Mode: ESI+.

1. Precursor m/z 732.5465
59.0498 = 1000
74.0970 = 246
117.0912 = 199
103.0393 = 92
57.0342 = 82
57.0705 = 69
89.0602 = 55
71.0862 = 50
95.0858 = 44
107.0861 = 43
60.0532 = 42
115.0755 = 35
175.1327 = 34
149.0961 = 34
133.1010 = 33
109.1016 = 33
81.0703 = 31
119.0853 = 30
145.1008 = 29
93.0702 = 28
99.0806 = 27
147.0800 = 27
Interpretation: Ion formula probably C36H78NO13+. Likely class: Organooxygen compounds. Estimated probability 0.75. RT 462 s.
Fragment ions: 57.0342: C3H5O+; 57.0705: C4H9+; 59.0498: C3H7O+; 71.0862: C5H11+; 89.0602: C4H9O2+; 95.0858: C7H11+; 103.0393: C4H7O3+; 107.0861: C8H11+; 117.0912: C6H13O2+

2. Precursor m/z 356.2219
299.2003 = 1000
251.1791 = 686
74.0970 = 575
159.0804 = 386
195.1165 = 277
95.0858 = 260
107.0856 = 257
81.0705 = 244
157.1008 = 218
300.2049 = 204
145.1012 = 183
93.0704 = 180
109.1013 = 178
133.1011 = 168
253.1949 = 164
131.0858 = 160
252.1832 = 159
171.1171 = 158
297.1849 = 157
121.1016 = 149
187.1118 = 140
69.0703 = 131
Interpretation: Ion formula probably C22H30NO3+. Estimated probability 0.79. RT 468 s.
Fragment ions: 69.0703: C5H9+; 74.0970: C4H12N+; 81.0705: C6H9+; 93.0704: C7H9+; 95.0858: C7H11+; 107.0856: C8H11+; 109.1013: C8H13+; 159.0804: C11H11O+; 187.1118: C13H15O+; 195.1165: C15H15+; 251.1791: C19H23+; 253.1949: C19H25+; 297.1849: C20H25O2+; 299.2003: C20H27O2+

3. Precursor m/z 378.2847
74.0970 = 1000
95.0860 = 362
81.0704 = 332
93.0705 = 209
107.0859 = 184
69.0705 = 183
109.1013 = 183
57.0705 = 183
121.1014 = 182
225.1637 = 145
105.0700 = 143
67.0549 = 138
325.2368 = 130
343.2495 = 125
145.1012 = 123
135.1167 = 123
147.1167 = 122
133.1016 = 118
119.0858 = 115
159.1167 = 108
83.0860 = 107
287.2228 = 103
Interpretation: Ion formula probably C19H40NO6+. Estimated probability 0.60. RT 472 s.
Fragment ions: 57.0705: C4H9+; 67.0549: C5H7+; 69.0705: C5H9+; 74.0970: C4H12N+; 81.0704: C6H9+; 83.0860: C6H11+; 93.0705: C7H9+; 95.0860: C7H11+; 105.0700: C8H9+; 107.0859: C8H11+; 109.1013: C8H13+; 119.0858: C9H11+; 287.2228: C16H31O4+

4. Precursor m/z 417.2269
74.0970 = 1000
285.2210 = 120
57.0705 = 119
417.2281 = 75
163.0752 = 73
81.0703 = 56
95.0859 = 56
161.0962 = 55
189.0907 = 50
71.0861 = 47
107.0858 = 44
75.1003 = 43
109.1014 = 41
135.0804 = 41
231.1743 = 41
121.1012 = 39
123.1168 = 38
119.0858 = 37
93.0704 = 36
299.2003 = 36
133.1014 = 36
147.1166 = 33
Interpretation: Ion formula probably C24H33O6+. Some main peaks are unassigned, so the spectrum may be mixed. RT 476 s.

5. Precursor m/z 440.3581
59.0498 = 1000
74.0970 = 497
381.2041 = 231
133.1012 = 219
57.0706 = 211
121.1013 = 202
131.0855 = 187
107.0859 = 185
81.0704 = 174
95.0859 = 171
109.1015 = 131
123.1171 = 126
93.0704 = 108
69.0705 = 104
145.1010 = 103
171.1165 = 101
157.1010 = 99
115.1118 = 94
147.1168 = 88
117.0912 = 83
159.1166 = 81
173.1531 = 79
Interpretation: Ion formula probably C22H50NO7+. This ion alone may not settle the call. Estimated probability 0.70. RT 483 s.
Fragment ions: 57.0706: C4H9+; 59.0498: C3H7O+; 69.0705: C5H9+; 74.0970: C4H12N+; 81.0704: C6H9+; 93.0704: C7H9+; 95.0859: C7H11+; 107.0859: C8H11+; 109.1015: C8H13+; 115.1118: C7H15O+; 117.0912: C6H13O2+; 173.1531: C10H21O2+

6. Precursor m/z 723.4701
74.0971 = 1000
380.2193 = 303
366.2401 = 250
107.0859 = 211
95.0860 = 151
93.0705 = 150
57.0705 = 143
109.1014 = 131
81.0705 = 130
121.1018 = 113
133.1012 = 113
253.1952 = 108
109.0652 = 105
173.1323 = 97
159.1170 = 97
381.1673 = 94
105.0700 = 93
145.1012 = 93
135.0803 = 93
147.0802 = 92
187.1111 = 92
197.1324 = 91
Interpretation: Low-mass fragments fit 135.0803 C9H11O+, 109.1014 C8H13+, 109.0652 C7H9O+, 107.0859 C8H11+, 105.0700 C8H9+, 95.0860 C7H11+, 93.0705 C7H9+, 81.0705 C6H9+. RT 484 s.

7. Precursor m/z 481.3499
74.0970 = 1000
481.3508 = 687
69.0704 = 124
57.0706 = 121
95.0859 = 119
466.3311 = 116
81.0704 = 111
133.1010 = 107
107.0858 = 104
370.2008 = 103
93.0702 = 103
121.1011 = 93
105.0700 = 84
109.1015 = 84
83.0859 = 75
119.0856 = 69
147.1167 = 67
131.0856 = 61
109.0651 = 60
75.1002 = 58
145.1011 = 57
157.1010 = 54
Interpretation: Low-mass fragments fit 119.0856 C9H11+, 109.1015 C8H13+, 109.0651 C7H9O+, 107.0858 C8H11+, 105.0700 C8H9+, 95.0859 C7H11+, 93.0702 C7H9+, 83.0859 C6H11+, 81.0704 C6H9+, 74.0970 C4H12N+, 69.0704 C5H9+. RT 484 s.

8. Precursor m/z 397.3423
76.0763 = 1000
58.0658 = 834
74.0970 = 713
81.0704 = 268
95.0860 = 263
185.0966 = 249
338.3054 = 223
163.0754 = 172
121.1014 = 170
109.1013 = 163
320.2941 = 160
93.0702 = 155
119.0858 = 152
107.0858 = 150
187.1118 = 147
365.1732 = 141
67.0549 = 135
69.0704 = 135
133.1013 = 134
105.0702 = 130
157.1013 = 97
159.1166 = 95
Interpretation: Low-mass fragments fit 119.0858 C9H11+, 109.1013 C8H13+, 107.0858 C8H11+, 105.0702 C8H9+, 95.0860 C7H11+, 93.0702 C7H9+, 81.0704 C6H9+, 76.0763 C3H10NO+, 74.0970 C4H12N+, 69.0704 C5H9+. RT 491 s.

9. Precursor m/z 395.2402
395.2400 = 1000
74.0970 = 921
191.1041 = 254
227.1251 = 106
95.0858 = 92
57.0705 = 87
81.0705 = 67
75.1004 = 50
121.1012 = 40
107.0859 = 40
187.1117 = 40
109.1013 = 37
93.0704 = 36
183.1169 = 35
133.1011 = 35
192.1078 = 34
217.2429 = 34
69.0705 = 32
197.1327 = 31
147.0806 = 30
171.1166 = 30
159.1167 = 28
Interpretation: Ion formula probably C20H36NaO6+. This ion alone may not settle the call. RT 499 s.

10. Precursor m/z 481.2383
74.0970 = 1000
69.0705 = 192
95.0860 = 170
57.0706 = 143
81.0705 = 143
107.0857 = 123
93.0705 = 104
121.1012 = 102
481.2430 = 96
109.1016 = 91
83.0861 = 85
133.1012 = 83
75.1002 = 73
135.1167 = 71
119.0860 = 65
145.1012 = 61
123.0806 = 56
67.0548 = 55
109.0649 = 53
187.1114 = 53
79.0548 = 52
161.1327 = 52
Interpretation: Low-mass fragments fit 161.1327 C12H17+, 123.0806 C8H11O+, 119.0860 C9H11+, 109.1016 C8H13+, 109.0649 C7H9O+, 107.0857 C8H11+, 95.0860 C7H11+, 83.0861 C6H11+, 79.0548 C6H7+, 67.0548 C5H7+. RT 508 s.

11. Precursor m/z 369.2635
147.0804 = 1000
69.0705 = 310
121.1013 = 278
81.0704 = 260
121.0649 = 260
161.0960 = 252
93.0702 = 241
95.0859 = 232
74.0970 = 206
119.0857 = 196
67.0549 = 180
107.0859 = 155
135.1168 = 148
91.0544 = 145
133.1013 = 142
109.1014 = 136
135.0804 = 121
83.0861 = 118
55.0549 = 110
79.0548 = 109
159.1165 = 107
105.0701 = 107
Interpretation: Likely formula C21H36O5 ([M+H]+, ion C21H37O5+). Estimated probability 0.85. RT 508 s.
Fragment ions: 55.0549: C4H7+; 67.0549: C5H7+; 69.0705: C5H9+; 79.0548: C6H7+; 81.0704: C6H9+; 83.0861: C6H11+; 91.0544: C7H7+; 93.0702: C7H9+; 95.0859: C7H11+; 105.0701: C8H9+; 107.0859: C8H11+; 109.1014: C8H13+; 119.0857: C9H11+; 121.0649: C8H9O+; 135.0804: C9H11O+; 161.0960: C11H13O+
Possible structures for C21H36O5 [M+H]+ (probability): Carboprost, CCCCCC(C)(O)C=CC1C(O)CC(O)C1CC=CCCCC(=O)O, p=0.14; other, p=0.86

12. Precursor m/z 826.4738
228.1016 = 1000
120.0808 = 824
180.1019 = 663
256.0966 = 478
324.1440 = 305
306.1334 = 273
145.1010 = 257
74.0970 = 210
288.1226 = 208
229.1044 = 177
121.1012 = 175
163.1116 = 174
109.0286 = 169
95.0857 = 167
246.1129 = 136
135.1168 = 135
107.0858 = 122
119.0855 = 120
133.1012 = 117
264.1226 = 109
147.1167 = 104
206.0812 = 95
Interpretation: Low-mass fragments fit 163.1116 C11H15O+, 120.0808 C8H10N+, 119.0855 C9H11+, 109.0286 C6H5O2+, 107.0858 C8H11+, 95.0857 C7H11+, 74.0970 C4H12N+. RT 509 s.

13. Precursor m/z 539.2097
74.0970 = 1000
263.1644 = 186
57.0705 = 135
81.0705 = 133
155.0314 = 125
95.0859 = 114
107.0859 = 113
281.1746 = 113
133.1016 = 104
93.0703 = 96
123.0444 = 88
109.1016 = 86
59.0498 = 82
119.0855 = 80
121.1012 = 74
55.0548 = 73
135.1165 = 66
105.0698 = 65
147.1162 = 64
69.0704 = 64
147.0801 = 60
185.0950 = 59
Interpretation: Low-mass fragments fit 123.0444 C7H7O2+, 119.0855 C9H11+, 109.1016 C8H13+, 107.0859 C8H11+, 105.0698 C8H9+, 95.0859 C7H11+, 93.0703 C7H9+, 81.0705 C6H9+, 74.0970 C4H12N+, 69.0704 C5H9+. RT 510 s.

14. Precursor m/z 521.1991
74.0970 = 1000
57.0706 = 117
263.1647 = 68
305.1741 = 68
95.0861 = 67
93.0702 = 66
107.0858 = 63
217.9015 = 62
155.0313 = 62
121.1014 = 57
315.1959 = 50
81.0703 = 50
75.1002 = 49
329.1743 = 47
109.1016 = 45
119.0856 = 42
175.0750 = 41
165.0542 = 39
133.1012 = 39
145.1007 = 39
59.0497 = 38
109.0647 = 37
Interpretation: Low-mass fragments fit 107.0858 C8H11+, 95.0861 C7H11+, 93.0702 C7H9+, 74.0970 C4H12N+. RT 511 s.

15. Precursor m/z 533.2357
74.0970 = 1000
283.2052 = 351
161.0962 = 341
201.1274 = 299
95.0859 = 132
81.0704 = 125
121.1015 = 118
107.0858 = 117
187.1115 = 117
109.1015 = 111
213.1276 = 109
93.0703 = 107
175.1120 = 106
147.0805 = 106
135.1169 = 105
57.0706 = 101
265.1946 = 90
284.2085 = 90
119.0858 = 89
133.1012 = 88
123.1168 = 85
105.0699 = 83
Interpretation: Low-mass fragments fit 119.0858 C9H11+, 109.1015 C8H13+, 107.0858 C8H11+, 105.0699 C8H9+, 95.0859 C7H11+, 93.0703 C7H9+, 81.0704 C6H9+, 74.0970 C4H12N+. RT 519 s.

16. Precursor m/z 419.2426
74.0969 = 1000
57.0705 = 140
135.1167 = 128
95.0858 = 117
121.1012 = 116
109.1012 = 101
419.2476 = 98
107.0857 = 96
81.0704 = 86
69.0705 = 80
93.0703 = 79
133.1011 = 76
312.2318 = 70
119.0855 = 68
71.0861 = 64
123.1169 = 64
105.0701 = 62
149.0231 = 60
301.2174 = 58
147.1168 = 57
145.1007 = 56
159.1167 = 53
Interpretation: The ion is C24H35O6+. This ion alone may not settle the call. Some main peaks are unassigned, so the spectrum may be mixed. RT 519 s.

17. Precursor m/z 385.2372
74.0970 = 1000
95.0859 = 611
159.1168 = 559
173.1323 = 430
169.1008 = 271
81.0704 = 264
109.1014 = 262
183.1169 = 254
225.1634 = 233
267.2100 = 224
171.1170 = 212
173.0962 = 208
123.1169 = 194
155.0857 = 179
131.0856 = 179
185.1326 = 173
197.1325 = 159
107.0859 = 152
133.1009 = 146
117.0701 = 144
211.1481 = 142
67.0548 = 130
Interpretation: The ion is C24H33O4+. Estimated probability 1.00. RT 522 s.
Fragment ions: 67.0548: C5H7+; 81.0704: C6H9+; 95.0859: C7H11+; 107.0859: C8H11+; 109.1014: C8H13+; 117.0701: C9H9+; 155.0857: C12H11+; 169.1008: C13H13+; 173.0962: C12H13O+; 183.1169: C14H15+; 185.1326: C14H17+; 197.1325: C15H17+; 211.1481: C16H19+; 225.1634: C17H21+

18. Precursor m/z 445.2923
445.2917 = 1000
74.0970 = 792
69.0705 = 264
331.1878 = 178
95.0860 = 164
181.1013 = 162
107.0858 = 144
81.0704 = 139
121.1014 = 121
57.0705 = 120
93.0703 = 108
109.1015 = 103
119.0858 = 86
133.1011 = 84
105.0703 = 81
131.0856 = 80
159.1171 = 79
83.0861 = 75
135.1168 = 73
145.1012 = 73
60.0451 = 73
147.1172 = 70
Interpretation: Likely formula C25H42O5 ([M+Na]+, ion C25H42NaO5+). Estimated probability 0.78. RT 523 s.
Fragment ions: 57.0705: C4H9+; 69.0705: C5H9+; 81.0704: C6H9+; 83.0861: C6H11+; 93.0703: C7H9+; 95.0860: C7H11+; 105.0703: C8H9+; 107.0858: C8H11+; 109.1015: C8H13+; 119.0858: C9H11+; 181.1013: C14H13+; 331.1878: C18H28NaO4+; 445.2917: precursor

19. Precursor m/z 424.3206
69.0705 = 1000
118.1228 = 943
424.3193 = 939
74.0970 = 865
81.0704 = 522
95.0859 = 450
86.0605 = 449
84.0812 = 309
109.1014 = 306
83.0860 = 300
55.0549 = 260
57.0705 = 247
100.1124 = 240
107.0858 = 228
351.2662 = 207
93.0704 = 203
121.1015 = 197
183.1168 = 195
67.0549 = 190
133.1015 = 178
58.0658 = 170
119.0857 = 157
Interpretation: Low-mass fragments fit 119.0857 C9H11+, 118.1228 C6H16NO+, 109.1014 C8H13+, 107.0858 C8H11+, 100.1124 C6H14N+, 95.0859 C7H11+, 93.0704 C7H9+, 86.0605 C4H8NO+, 84.0812 C5H10N+, 83.0860 C6H11+, 81.0704 C6H9+, 74.0970 C4H12N+. RT 531 s.

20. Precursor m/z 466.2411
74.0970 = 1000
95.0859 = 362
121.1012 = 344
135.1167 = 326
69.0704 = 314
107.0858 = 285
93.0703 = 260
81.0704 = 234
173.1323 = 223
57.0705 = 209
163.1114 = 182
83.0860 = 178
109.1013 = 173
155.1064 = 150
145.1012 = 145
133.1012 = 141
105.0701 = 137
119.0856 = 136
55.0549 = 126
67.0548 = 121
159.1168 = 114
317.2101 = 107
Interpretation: Low-mass fragments fit 119.0856 C9H11+, 109.1013 C8H13+, 107.0858 C8H11+, 105.0701 C8H9+, 95.0859 C7H11+, 93.0703 C7H9+, 83.0860 C6H11+, 81.0704 C6H9+, 74.0970 C4H12N+, 69.0704 C5H9+. Formula candidates: C22H37NNaO8+ (score 0.11, explains 79%). RT 532 s.

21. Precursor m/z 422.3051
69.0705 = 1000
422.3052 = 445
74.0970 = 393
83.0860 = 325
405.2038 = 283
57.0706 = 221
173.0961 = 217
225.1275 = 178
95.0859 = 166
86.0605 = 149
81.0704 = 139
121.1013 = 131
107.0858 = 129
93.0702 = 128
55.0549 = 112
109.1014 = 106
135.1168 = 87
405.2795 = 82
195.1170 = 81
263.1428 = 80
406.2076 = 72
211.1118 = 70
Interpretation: Ion formula probably C28H40NO2+. Estimated probability 0.62. RT 532 s.
Fragment ions: 55.0549: C4H7+; 57.0706: C4H9+; 69.0705: C5H9+; 74.0970: C4H12N+; 81.0704: C6H9+; 83.0860: C6H11+; 86.0605: C4H8NO+; 93.0702: C7H9+; 95.0859: C7H11+; 107.0858: C8H11+; 109.1014: C8H13+; 173.0961: C12H13O+; 195.1170: C15H15+; 211.1118: C15H15O+; 225.1275: C16H17O+; 263.1428: C19H19O+; 405.2795: C28H37O2+; 422.3052: precursor

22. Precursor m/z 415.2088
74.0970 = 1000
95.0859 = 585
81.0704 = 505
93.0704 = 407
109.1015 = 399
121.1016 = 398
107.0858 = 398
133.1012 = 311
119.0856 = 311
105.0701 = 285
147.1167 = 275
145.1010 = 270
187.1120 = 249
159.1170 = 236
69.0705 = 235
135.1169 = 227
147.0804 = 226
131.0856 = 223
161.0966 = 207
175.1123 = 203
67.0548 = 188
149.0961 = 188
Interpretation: Likely formula C22H32O6 ([M+Na]+, ion C22H32NaO6+). Estimated probability 0.92. RT 537 s.
Fragment ions: 67.0548: C5H7+; 69.0705: C5H9+; 81.0704: C6H9+; 93.0704: C7H9+; 95.0859: C7H11+; 105.0701: C8H9+; 107.0858: C8H11+; 109.1015: C8H13+; 119.0856: C9H11+; 149.0961: C10H13O+; 161.0966: C11H13O+; 175.1123: C12H15O+; 187.1120: C13H15O+

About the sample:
Source given for the study: environmental samples
Acquired on: Q Exactive HF
Preparation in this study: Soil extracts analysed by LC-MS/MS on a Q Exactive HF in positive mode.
Setting: forest
Method: positive mode LC-MS/MS, Q Exactive HF
Material: forest soil
Title: Tuebingen Forest Soil Meta-Metabolome
Repository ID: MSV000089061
